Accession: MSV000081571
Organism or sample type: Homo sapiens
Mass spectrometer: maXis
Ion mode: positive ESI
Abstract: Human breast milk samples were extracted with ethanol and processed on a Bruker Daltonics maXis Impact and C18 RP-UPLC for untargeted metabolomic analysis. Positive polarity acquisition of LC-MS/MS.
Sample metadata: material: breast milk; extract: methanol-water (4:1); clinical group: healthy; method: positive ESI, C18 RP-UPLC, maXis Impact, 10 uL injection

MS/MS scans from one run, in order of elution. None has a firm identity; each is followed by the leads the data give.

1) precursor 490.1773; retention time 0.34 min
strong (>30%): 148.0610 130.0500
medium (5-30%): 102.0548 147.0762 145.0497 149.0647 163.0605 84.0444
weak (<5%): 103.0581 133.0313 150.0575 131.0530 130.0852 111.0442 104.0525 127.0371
Likely magnesium adduct ion: MgC17H30N4O11+.

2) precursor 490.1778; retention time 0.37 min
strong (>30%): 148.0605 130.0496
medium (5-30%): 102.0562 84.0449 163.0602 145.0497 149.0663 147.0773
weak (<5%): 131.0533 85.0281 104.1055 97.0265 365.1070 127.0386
Likely magnesium adduct ion: MgC17H30N4O11+.

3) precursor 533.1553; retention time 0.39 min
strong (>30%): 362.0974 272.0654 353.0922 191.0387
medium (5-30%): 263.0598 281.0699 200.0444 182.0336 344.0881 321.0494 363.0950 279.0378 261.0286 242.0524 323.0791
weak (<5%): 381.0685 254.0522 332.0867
Mass differences fit C6H12O6 to 353.0922. Formula candidates: C20H29N4O11S+ 0.15.

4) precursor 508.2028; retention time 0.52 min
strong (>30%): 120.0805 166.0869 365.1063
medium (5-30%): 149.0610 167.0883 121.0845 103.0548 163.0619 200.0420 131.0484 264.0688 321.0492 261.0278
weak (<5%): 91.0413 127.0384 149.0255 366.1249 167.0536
Low-mass fragments fit 120.0805 C8H10N+, 103.0548 C8H7+. Often a marker: 120.0805 (phenylalanine immonium); isomers are possible.

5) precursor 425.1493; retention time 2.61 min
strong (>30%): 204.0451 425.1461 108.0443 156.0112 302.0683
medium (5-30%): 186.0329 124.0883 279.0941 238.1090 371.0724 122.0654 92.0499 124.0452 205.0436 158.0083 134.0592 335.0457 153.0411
Low-mass fragments fit 92.0499 C6H6N+. Formula candidates: C18H25N4O6S+ 0.13.

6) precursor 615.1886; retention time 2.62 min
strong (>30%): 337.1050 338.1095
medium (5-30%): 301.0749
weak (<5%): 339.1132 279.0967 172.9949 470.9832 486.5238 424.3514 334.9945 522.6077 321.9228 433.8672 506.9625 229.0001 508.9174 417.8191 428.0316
Unknown.

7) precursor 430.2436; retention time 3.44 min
strong (>30%): 216.1242 [C10H18NO4+]
medium (5-30%): 159.0698 115.0363 430.2432 [C21H36NO8+ (precursor)] 282.9256 123.1166 [C9H15+] 102.0931 292.9843 124.1235 336.8752 160.0644 265.9658 280.0124 282.9021 242.1392 [C12H20NO4+]
weak (<5%): 340.9866 128.9905 166.9677
Tentative composition C21H36NO8+.

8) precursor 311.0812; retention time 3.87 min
strong (>30%): 156.0769 [C6H10N3O2+ from *Nc1cc(OC)nc(OC)n1] 108.0448 [C6H6NO+]
medium (5-30%): 156.0117 [C6H6NO2S+ from *S(=O)(=O)c1ccc(N)cc1] 154.0614 [C6H8N3O2+ from *Nc1cc(OC)nc(OC)n1] 311.0807 [C12H15N4O4S+ (precursor)] 173.0581 [C9H7N3O+•] 245.1027 92.0501 [C6H6N+ from *c1ccc(N)cc1] 218.0235 [C6H8N3O4S+ from *S(=O)(=O)Nc1cc(OC)nc(OC)n1] 157.0798 230.0797 155.0682 141.0537
weak (<5%): 127.0505 [C5H7N2O2+] 109.0477 157.0487 110.0601 236.0348
[M+H]+ of C12H14N4O4S, probably Sulfadimethoxine, COc1cc(NS(=O)(=O)c2ccc(N)cc2)nc(OC)n1. Likely class: Benzene and substituted derivatives.
Ranked candidates for C12H14N4O4S [M+H]+: Sulfadimethoxine, COc1cc(NS(=O)(=O)c2ccc(N)cc2)nc(OC)n1 79%; sulphamoprine, COc1cc(OC)nc(NS(=O)(=O)c2ccc(N)cc2)n1 9%; Sulfadoxine, COc1ncnc(NS(=O)(=O)c2ccc(N)cc2)c1OC 5%; none of these 7%

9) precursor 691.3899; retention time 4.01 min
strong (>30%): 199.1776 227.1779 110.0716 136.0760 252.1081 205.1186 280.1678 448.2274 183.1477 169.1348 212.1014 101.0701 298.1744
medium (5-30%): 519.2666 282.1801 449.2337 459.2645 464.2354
Low-mass fragments fit 169.1348 C9H17N2O+, 110.0716 C5H8N3+. Often a marker: 110.0716 (histidine immonium); isomers are possible.

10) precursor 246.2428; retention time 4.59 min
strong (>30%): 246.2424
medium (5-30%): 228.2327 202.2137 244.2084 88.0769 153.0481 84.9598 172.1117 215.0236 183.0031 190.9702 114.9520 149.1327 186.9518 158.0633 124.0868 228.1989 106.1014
Ion formula C14H32NO2+; adduct and structure open.

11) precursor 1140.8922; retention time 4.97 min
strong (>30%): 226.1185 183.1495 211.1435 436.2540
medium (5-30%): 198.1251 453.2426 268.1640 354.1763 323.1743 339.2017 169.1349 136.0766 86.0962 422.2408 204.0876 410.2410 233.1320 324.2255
Low-mass fragments fit 169.1349 C9H17N2O+, 136.0766 C8H10NO+, 86.0962 C5H12N+. Often a marker: 136.0766 (tyrosine immonium), 86.0962 (leucine or isoleucine immonium); isomers are possible.

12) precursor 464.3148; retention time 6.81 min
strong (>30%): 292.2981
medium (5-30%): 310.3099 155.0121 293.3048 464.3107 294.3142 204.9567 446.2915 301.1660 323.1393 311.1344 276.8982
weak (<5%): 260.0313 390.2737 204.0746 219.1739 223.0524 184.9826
Tentative composition C23H47NO6P+.

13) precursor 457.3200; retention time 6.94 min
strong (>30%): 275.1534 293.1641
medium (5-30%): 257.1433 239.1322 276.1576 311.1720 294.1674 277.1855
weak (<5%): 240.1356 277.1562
Formula candidates: C24H46N2O4P+ 0.13; C23H45N4O3S+ 0.09.

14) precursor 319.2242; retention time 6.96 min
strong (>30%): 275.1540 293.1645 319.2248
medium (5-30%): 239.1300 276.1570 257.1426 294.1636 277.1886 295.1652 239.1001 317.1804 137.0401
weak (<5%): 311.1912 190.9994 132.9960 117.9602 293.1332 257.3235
Ion formula C18H32NaO3+; adduct and structure open. This ion alone may not settle the call. Some main peaks are unassigned, so the spectrum may be mixed.

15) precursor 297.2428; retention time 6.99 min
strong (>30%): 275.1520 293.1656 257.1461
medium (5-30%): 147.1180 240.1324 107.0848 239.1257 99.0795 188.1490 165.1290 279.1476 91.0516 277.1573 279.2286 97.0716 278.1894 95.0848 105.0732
Likely formula C18H32O3 ([M+H]+, ion C18H33O3+). Some main peaks are unassigned, so the spectrum may be mixed.

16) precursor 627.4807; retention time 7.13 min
strong (>30%): 325.2352 [C17H34NaO4+]
medium (5-30%): 341.3055 [C21H41O3+] 326.2377 574.3546 154.0865
weak (<5%): 234.0517 342.3112 172.0971 217.1246 556.3441 322.2284 136.0750 575.3550 308.0931
Tentative composition C34H68NaO8+.

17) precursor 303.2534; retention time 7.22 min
strong (>30%): 95.0857 [C7H11+] 109.1006 [C8H13+]
medium (5-30%): 229.2148 211.2022 285.2398 103.0746 247.2289 [C14H31O3+ (loss of C3H4O)] 111.1161 301.1695 92.0564 80.0671 192.1983 109.1337 267.1617 82.0730 131.0043 81.0729 201.0465
Tentatively the lipid MG 14:0 (C17H34O4, [M+H]+). This scan alone may not settle the call.

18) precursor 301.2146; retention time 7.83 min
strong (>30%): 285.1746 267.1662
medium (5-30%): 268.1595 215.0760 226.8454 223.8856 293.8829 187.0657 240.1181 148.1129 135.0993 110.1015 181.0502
Tentative composition C20H29O2+. This scan alone may not settle the call. Some main peaks are unassigned, so the spectrum may be mixed.

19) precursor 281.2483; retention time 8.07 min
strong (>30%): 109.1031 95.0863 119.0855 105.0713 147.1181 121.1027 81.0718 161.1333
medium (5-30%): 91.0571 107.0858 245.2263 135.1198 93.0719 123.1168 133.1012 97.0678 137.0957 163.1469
Ion formula C18H33O2+; adduct and structure open. This scan alone may not settle the call.

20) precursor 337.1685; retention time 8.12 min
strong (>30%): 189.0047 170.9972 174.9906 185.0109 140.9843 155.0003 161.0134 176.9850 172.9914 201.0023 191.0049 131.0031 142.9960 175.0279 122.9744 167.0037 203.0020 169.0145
Reads as metal adduct ion.

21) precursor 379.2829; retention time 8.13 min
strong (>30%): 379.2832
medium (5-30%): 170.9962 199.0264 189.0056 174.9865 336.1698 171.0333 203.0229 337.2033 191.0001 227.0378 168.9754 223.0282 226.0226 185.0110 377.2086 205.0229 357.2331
Tentative composition C21H40NaO4+. This ion alone may not settle the call.

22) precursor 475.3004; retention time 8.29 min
strong (>30%): 251.0483 [C12H12O4P+] 307.1115 [C16H20O4P+] 363.1722 [C20H28O4P+]
medium (5-30%): 364.1741 308.1159 252.0589 273.9707 257.0288 231.0753 198.1059 184.0739 239.2448 435.8134 205.0282 404.8019 419.2449 205.0549 345.2205 [C18H34O4P+]
Likely formula C28H43O4P ([M+H]+, ion C28H44O4P+). Likely class: Organic phosphoric acids and derivatives.
Ranked candidates for C28H43O4P [M+H]+: bis(2,4-ditert-butylphenyl) hydrogen phosphate, CC(C)(C)c1ccc(OP(=O)(O)Oc2ccc(C(C)(C)C)cc2C(C)(C)C)c(C(C)(C)C)c1 30%; bis(2,6-ditert-butylphenyl) hydrogen phosphate, CC(C)(C)c1cccc(C(C)(C)C)c1OP(=O)(O)Oc1c(C(C)(C)C)cccc1C(C)(C)C 7%; CC(C)(C)CC(C)(C)c1ccc(OP(=O)(O)Oc2ccc(C(C)(C)CC(C)(C)C)cc2)cc1 4%; bis(3,5-ditert-butylphenyl) hydrogen phosphate, CC(C)(C)c1cc(OP(=O)(O)Oc2cc(C(C)(C)C)cc(C(C)(C)C)c2)cc(C(C)(C)C)c1 3%; none of these 56%

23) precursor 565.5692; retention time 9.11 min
strong (>30%): 310.3116 [C20H40NO+] 282.2798 [C18H36NO+] 281.2968 [C18H37N2+]
medium (5-30%): 283.2847 327.3363 [C20H43N2O+] 311.3120 309.3212 299.3126 123.1204 196.0520 281.2234 121.1037 181.1102 328.3351 233.8994 242.9518 313.2796 184.0775
Likely N-[2-(hexadecanoylamino)ethyl]octadecanamide, CCCCCCCCCCCCCCCCCC(=O)NCCNC(=O)CCCCCCCCCCCCCCC or a close isomer (C36H72N2O2, [M+H]+).
Ranked candidates for C36H72N2O2 [M+H]+: N-[2-(hexadecanoylamino)ethyl]octadecanamide, CCCCCCCCCCCCCCCCCC(=O)NCCNC(=O)CCCCCCCCCCCCCCC 72%; none of these 28%

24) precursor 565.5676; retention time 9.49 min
strong (>30%): 282.2796 [C18H36NO+] 310.3118 [C20H40NO+]
medium (5-30%): 281.2949 [C18H37N2+] 309.3282 [C20H41N2+] 283.2849 311.3136 299.3089 327.3377 [C20H43N2O+] 565.5756
weak (<5%): 300.3077 289.8640 266.2852 221.1319 314.1604 563.5626 328.3550 164.0228 227.2048
Likely N-[2-(hexadecanoylamino)ethyl]octadecanamide, CCCCCCCCCCCCCCCCCC(=O)NCCNC(=O)CCCCCCCCCCCCCCC or a close isomer (C36H72N2O2, [M+H]+).
Ranked candidates for C36H72N2O2 [M+H]+: N-[2-(hexadecanoylamino)ethyl]octadecanamide, CCCCCCCCCCCCCCCCCC(=O)NCCNC(=O)CCCCCCCCCCCCCCC 73%; none of these 27%

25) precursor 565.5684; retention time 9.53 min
strong (>30%): 310.3123 [C20H40NO+] 282.2797 [C18H36NO+]
medium (5-30%): 283.2867 311.3185 309.3249 299.3048 281.2968 [C18H37N2+] 327.3330 300.3128
weak (<5%): 328.3410 565.5756
Likely N-[2-(hexadecanoylamino)ethyl]octadecanamide, CCCCCCCCCCCCCCCCCC(=O)NCCNC(=O)CCCCCCCCCCCCCCC or a close isomer (C36H72N2O2, [M+H]+).
Ranked candidates for C36H72N2O2 [M+H]+: N-[2-(hexadecanoylamino)ethyl]octadecanamide, CCCCCCCCCCCCCCCCCC(=O)NCCNC(=O)CCCCCCCCCCCCCCC 73%; none of these 27%
